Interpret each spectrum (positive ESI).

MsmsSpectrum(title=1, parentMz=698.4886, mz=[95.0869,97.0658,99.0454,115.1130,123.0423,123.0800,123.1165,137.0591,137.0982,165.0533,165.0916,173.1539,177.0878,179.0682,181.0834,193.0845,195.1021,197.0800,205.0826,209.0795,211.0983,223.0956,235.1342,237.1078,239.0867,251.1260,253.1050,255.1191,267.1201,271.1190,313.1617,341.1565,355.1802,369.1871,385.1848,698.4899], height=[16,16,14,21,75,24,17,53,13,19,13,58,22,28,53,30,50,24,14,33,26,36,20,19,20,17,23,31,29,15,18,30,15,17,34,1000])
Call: Fragments with one fitting formula: 137.0982 C9H13O+, 95.0869 C7H11+. No formula scored well. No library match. RT 10.1 min.

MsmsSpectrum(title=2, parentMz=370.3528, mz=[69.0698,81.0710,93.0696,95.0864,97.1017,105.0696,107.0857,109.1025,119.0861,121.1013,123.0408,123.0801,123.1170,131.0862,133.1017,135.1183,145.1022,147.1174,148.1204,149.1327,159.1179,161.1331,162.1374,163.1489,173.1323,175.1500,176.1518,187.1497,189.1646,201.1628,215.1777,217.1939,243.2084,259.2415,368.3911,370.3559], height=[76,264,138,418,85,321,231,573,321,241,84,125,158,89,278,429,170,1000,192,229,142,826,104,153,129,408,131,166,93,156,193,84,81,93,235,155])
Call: Ion formula probably C27H45+. What was isolated is the M+1 isotope of that ion. (p = 0.55). RT 10.4 min.

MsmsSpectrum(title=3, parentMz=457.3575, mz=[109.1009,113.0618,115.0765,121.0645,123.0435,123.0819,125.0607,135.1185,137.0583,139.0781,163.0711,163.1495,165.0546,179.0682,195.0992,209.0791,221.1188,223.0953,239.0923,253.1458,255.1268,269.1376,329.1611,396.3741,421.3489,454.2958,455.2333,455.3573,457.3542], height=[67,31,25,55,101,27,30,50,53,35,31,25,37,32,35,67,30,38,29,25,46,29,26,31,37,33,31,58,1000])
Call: Fragments with one fitting formula: 163.1495 C12H19+, 135.1185 C10H15+, 113.0618 C6H9O2+. No formula scored well. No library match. RT 8.1 min.

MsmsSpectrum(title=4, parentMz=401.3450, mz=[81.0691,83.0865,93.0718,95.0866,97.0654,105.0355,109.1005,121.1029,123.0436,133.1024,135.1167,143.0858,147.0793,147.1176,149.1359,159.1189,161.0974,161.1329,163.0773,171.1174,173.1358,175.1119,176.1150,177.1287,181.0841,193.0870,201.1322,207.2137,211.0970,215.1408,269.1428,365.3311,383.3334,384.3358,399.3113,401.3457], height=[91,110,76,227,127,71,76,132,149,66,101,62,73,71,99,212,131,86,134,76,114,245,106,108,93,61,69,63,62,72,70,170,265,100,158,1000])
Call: Tentatively 7-Oxocholesterol, CC(C)CCCC(C)C1CCC2C3C(=O)C=C4CC(O)CCC4(C)C3CCC12C (C27H44O2, [M+H]+). (p = 0.51). RT 8.9 min.
Candidates for C27H44O2 [M+H]+, with the chance of each: 7-Oxocholesterol, CC(C)CCCC(C)C1CCC2C3C(=O)C=C4CC(O)CCC4(C)C3CCC12C: 0.51; CC(C)CCCC(C)C1CCC2C3CC(O)C4=CC(=O)CCC4(C)C3CCC12C: 0.10; CC(C)CCCC(C)C1CC(O)C2C3CC=C4CC(=O)CCC4(C)C3CCC12C: 0.08; CCCCCCCCC1CCC2C3C(=O)C=C4CC(O)CCC4(C)C3CCC12C: 0.05; CC(C)CCCC(C)C1CCC2C3C(=O)C=C4CCCC(O)C4(C)C3CCC12C: 0.04; something else: 0.22
Peak assignments: 81.0691 C6H9+; 83.0865 C6H11+; 93.0718 C7H9+; 95.0866 C7H11+; 97.0654 C6H9O+; 105.0355 C7H5O+; 109.1005 C8H13+; 121.1029 C9H13+; 123.0436 C7H7O2+; 133.1024 C10H13+; 135.1167 C10H15+; 143.0858 C11H11+; 147.0793 C10H11O+; 147.1176 C11H15+; 159.1189 C12H15+; 161.0974 C11H13O+; 161.1329 C12H17+; 163.0773 C10H11O2+; 171.1174 C13H15+; 175.1119 C12H15O+; 177.1287 C12H17O+; 207.2137 C15H27+; 383.3334 C27H43O+ (loss of H2O); 401.3457 precursor

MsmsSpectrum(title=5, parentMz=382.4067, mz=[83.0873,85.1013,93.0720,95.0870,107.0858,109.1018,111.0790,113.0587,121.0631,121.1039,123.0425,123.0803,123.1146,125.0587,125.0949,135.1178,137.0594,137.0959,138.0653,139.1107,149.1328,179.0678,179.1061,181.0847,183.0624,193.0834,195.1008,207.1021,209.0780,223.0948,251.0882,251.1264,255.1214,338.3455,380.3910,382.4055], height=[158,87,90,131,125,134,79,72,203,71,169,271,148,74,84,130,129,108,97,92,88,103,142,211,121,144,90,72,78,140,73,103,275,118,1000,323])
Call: Ion formula probably C25H52NO+. RT 10.3 min.

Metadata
Organism or sample type: Homo sapiens
Instrument: maXis
Sample: material: infant stool; method: C18 RP-UHPLC, positive mode, Bruker maXis; clinical group: preterm infant
Data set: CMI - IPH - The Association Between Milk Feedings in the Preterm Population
